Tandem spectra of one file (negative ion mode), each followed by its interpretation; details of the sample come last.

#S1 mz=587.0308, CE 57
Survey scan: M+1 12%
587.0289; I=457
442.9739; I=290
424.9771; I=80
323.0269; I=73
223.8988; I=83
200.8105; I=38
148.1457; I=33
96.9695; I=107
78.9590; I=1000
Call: [M+Na-2H]- of C15H24N2O17P2; probably Uridine diphosphate glucose, O=c1nc(O)ccn1C1OC(COP(=O)(O)OP(=O)(O)OC2OC(CO)C(O)C(O)C2O)C(O)C1O or a near isomer. Class: Pyrimidine nucleotides. Another ion of the same compound would help confirm this. Estimated probability 0.73. tR 10.1 min.
Fragment ions: 78.9590: O3P- | 96.9695: H2O4P- | 424.9771: C9H12N2NaO12P2- | 587.0289: C15H22N2NaO17P2- precursor

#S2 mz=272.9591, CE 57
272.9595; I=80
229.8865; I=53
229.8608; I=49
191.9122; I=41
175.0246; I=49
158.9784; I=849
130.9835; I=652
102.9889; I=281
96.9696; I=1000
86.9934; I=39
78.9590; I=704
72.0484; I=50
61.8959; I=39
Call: Likely inorganic or metal-containing ion. Estimated probability 0.80. The spectrum may be mixed. tR 10.1 min.

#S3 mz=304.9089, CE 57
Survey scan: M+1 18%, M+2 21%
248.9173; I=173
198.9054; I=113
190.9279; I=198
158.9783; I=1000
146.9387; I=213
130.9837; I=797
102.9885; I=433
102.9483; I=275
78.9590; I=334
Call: Likely inorganic or metal-containing ion. Estimated probability 0.80. tR 10.1 min.

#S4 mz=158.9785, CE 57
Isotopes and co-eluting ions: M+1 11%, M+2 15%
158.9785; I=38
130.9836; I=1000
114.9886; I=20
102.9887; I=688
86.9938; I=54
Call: Reads as magnesium adduct ion (MgC3H3O6-). Estimated probability 0.86. tR 10.1 min.

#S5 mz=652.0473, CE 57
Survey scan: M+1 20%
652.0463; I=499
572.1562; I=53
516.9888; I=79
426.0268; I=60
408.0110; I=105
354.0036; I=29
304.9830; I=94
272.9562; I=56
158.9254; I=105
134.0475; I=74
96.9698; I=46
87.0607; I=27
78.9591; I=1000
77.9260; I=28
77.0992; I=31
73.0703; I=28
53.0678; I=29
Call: Likely inorganic or metal-containing ion. Estimated probability 0.80. tR 10.1 min.

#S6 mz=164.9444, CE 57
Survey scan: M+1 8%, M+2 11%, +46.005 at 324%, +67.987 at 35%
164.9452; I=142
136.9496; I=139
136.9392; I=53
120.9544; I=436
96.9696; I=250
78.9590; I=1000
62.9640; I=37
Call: Likely inorganic or metal-containing ion. Estimated probability 0.80. tR 10.1 min.

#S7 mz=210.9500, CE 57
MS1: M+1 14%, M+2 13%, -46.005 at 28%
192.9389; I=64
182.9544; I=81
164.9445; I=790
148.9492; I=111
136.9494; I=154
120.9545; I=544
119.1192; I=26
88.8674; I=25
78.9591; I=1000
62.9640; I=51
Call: Likely inorganic or metal-containing ion. Estimated probability 0.80. tR 10.1 min.

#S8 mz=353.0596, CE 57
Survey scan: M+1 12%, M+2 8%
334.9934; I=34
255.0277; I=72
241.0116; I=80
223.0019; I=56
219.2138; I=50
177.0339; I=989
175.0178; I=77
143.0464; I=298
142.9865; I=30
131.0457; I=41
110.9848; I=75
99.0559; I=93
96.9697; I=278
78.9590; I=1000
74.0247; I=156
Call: Tentative composition C10H17N4O6S2-. Estimated probability 0.79. tR 10.2 min.
Fragment ions: 74.0247: C2H4NO2- | 99.0559: C4H7N2O- | 131.0457: C4H7N2O3- | 143.0464: C5H7N2O3- | 175.0178: C5H7N2O3S- | 177.0339: C5H9N2O3S- | 241.0116: C9H9N2O2S2-

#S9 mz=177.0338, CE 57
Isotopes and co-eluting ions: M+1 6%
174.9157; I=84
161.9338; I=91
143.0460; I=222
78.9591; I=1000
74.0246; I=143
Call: Composition C5H9N2O3S-; not identified further. A better scan would help confirm this. Some main peaks are unassigned, so the spectrum may be mixed. tR 10.2 min.

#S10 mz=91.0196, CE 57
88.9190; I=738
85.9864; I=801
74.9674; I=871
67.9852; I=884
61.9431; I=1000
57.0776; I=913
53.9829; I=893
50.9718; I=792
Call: Likely inorganic or metal-containing ion. Estimated probability 0.65. The spectrum may be mixed. tR 10.2 min.

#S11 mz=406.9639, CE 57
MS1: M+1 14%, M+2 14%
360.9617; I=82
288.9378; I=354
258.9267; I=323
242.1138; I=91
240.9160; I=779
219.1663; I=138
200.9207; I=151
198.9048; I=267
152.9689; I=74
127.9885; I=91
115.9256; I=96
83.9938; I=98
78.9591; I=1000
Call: Likely inorganic or metal-containing ion. Estimated probability 0.80. tR 10.2 min.

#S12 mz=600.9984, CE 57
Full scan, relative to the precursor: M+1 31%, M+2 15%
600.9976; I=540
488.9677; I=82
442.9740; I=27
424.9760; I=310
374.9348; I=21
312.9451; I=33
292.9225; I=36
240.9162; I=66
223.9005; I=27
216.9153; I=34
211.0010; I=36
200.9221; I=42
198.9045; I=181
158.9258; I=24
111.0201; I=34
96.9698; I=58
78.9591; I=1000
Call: Likely inorganic or metal-containing ion. Estimated probability 0.80. tR 10.3 min.

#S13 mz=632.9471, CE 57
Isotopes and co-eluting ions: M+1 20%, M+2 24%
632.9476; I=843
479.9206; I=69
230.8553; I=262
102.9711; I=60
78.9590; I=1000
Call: Likely inorganic or metal-containing ion. Estimated probability 0.65. tR 10.3 min.

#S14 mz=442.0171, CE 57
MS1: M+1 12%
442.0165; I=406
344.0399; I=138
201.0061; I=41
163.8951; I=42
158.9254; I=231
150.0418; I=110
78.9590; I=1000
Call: [M-H]- of C10H15N5O11P2, probably Guanosine diphosphate, Nc1nc(=O)c2ncn(C3OC(COP(=O)(O)OP(=O)(O)O)C(O)C3O)c2[nH]1. Class: Purine nucleotides. Estimated probability 0.81. tR 10.3 min.
Fragment ions: 78.9590: O3P- metaphosphate | 150.0418: C5H4N5O- (piece *n1cnc2c(=O)nc(N)[nH]c21) | 201.0061: C6H6N2O4P- | 344.0399: C10H11N5O7P- (piece *P(=O)(O)OCC1OC(n2cnc3c(=O)nc(N)[nH]c32)C(O)C1O) | 442.0165: C10H14N5O11P2- precursor
Ranked candidates for C10H15N5O11P2 [M-H]-: Guanosine diphosphate, Nc1nc(=O)c2ncn(C3OC(COP(=O)(O)OP(=O)(O)O)C(O)C3O)c2[nH]1 0.81 | something else 0.19

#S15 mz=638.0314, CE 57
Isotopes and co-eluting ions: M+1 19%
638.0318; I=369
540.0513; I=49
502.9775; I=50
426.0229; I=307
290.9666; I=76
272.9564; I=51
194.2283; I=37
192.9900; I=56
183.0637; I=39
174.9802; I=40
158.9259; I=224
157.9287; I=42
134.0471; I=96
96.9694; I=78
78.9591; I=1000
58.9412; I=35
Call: Ion C15H23N5O17P3-, likely [M-H]- of C15H24N5O17P3; structure open. Class: Purine nucleotides. Estimated probability 0.91. tR 10.3 min.
Fragment ions: 78.9591: O3P- | 96.9694: H2O4P- | 134.0471: C5H4N5- | 174.9802: C5H4O5P- | 192.9900: C5H6O6P- | 638.0318: C15H23N5O17P3- precursor
Ranked candidates for C15H24N5O17P3 [M-H]-: Nc1ncnc2c1ncn2C1OC(COP(=O)(O)OP(=O)(O)OCC2OC(O)C(O)C2O)C(O)C1OP(=O)(O)O 0.06 | ADP-ribose 1''-phosphate, Nc1ncnc2c1ncn2C1OC(COP(=O)(O)OP(=O)(O)OCC2OC(OP(=O)(O)O)C(O)C2O)C(O)C1O 0.04 | ADP-ribose 2'-phosphate, Nc1ncnc2c1ncn2C1OC(COP(=O)(O)OP(=O)(O)OC2OC(CO)C(O)C2O)C(O)C1OP(=O)(O)O 0.04 | something else 0.86

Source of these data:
Species: Homo sapiens
Acquired on: Thermo Q Exactive HF hybrid Orbitrap
Sample metadata: strain: A549; material: A549 cells; treatment: mock infection (DMEM only); time: 4 days; genotype: Human
Dataset: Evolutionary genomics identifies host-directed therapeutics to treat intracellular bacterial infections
